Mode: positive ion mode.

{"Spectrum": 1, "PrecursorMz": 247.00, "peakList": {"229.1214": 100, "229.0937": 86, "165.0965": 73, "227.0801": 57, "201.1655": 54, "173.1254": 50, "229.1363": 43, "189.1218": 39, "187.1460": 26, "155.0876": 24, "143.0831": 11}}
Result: Reads as inorganic or metal-containing ion. A better scan would help confirm this. (p = 0.78). Elutes at 13.3 min.

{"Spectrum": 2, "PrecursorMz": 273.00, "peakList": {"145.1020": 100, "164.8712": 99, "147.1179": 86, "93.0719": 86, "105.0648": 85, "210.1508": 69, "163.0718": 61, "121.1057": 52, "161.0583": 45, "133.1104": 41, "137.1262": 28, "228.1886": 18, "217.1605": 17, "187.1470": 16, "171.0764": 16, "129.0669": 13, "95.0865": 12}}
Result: Reads as inorganic or metal-containing ion. A better scan would help confirm this. (p = 0.78). Elutes at 13.3 min.

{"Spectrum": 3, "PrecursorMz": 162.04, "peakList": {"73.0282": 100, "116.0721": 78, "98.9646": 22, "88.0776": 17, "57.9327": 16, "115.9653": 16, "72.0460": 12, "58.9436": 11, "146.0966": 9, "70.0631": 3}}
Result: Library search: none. No confident formula. By mass alone: 73.0282 C3H5O2+. Elutes at 13.3 min.

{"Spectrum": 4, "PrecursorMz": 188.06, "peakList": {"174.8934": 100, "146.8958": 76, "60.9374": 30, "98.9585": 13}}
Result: Reads as inorganic or metal-containing ion. A better scan would help confirm this. (p = 0.78). Elutes at 13.3 min.

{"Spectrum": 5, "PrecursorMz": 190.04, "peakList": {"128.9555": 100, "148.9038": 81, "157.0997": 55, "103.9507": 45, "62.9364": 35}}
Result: Reads as inorganic or metal-containing ion. A better scan would help confirm this. (p = 0.78). Elutes at 13.3 min.

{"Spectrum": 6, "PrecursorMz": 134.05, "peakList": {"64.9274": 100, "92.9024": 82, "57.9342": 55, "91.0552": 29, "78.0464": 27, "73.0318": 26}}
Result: Reads as inorganic or metal-containing ion. (p = 0.80). Elutes at 13.4 min.

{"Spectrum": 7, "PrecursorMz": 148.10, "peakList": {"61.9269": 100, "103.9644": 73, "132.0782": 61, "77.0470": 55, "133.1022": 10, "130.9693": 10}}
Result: Reads as inorganic or metal-containing ion. A better scan would help confirm this. (p = 0.78). Elutes at 13.4 min.

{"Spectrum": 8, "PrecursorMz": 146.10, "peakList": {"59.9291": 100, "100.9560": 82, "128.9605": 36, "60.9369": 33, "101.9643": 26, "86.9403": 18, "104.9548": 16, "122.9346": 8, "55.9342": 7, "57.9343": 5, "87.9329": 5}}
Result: Reads as inorganic or metal-containing ion. (p = 0.80). Elutes at 13.4 min.

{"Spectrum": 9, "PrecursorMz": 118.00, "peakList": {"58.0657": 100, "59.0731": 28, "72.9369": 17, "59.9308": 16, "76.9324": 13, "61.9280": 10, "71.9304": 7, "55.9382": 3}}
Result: Reads as inorganic or metal-containing ion. A better scan would help confirm this. (p = 0.78). Elutes at 13.4 min.

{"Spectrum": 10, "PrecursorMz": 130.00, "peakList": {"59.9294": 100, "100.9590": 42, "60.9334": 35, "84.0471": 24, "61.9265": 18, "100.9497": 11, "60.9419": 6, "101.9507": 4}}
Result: Reads as inorganic or metal-containing ion. (p = 0.80). Elutes at 13.4 min.

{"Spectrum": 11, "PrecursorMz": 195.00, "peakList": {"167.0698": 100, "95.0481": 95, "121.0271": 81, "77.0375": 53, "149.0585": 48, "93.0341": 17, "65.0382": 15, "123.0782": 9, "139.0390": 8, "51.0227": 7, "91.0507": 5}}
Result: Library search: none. No confident formula. Elutes at 13.4 min.

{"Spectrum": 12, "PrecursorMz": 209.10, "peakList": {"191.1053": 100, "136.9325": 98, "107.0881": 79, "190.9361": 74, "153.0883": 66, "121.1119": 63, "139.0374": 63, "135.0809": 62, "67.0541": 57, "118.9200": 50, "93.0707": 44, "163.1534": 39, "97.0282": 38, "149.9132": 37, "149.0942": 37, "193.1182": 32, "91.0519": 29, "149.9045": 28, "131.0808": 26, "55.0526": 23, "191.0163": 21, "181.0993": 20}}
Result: Reads as inorganic or metal-containing ion. A better scan would help confirm this. (p = 0.78). Elutes at 13.4 min.

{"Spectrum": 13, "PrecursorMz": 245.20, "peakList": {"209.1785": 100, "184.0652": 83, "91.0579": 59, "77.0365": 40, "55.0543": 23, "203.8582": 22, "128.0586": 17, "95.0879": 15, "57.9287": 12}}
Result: Reads as inorganic or metal-containing ion. A better scan would help confirm this. (p = 0.78). Elutes at 13.4 min.

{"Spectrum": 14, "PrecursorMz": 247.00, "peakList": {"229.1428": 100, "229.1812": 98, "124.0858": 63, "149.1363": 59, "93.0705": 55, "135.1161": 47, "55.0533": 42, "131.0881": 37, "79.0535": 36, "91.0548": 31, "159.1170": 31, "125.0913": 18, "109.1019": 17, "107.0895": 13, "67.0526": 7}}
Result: Reads as inorganic or metal-containing ion. A better scan would help confirm this. (p = 0.78). Elutes at 13.4 min.

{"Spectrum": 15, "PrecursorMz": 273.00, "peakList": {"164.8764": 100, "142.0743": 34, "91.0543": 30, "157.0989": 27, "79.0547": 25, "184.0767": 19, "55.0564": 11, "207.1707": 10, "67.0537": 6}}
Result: Reads as inorganic or metal-containing ion. A better scan would help confirm this. (p = 0.78). Elutes at 13.4 min.

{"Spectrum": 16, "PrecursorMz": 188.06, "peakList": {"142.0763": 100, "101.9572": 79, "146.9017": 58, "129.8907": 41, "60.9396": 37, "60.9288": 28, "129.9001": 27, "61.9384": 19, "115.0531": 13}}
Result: Reads as inorganic or metal-containing ion. A better scan would help confirm this. (p = 0.78). Elutes at 13.4 min.

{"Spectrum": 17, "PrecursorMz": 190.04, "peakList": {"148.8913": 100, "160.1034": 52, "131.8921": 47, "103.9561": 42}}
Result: Reads as inorganic or metal-containing ion. A better scan would help confirm this. (p = 0.78). Elutes at 13.4 min.

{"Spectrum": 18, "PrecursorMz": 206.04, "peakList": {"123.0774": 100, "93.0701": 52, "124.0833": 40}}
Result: Reads as inorganic or metal-containing ion. A better scan would help confirm this. (p = 0.78). Elutes at 13.4 min.

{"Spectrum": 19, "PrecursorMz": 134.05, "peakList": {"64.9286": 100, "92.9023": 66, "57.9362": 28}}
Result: Reads as inorganic or metal-containing ion. A better scan would help confirm this. (p = 0.78). Elutes at 13.4 min.

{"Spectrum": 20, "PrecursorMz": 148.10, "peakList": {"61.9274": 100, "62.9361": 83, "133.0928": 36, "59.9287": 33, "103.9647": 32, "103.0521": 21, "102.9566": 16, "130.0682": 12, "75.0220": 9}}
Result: Reads as inorganic or metal-containing ion. A better scan would help confirm this. (p = 0.78). Elutes at 13.4 min.

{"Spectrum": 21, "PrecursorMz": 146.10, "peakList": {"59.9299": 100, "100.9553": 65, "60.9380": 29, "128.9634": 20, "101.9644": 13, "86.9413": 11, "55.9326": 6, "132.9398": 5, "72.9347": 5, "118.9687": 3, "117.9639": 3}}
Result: Reads as inorganic or metal-containing ion. (p = 0.80). Elutes at 13.4 min.

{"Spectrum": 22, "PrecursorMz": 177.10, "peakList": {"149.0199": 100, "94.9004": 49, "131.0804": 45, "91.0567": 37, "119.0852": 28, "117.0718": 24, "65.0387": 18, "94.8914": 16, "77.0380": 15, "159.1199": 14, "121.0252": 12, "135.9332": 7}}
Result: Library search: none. No confident formula. By mass alone: 119.0852 C9H11+, 65.0387 C5H5+. Elutes at 13.4 min.

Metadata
Species: Mus musculus
MS platform: ABI Sciex 5600 TripleTOF
Study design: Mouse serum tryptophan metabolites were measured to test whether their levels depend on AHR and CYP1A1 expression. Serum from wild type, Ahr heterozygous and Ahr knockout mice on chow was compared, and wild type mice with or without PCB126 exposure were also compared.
Genotype: Ahr heterozygous (Ahr+/-)
Material: serum
Treatment: none (chow diet)
This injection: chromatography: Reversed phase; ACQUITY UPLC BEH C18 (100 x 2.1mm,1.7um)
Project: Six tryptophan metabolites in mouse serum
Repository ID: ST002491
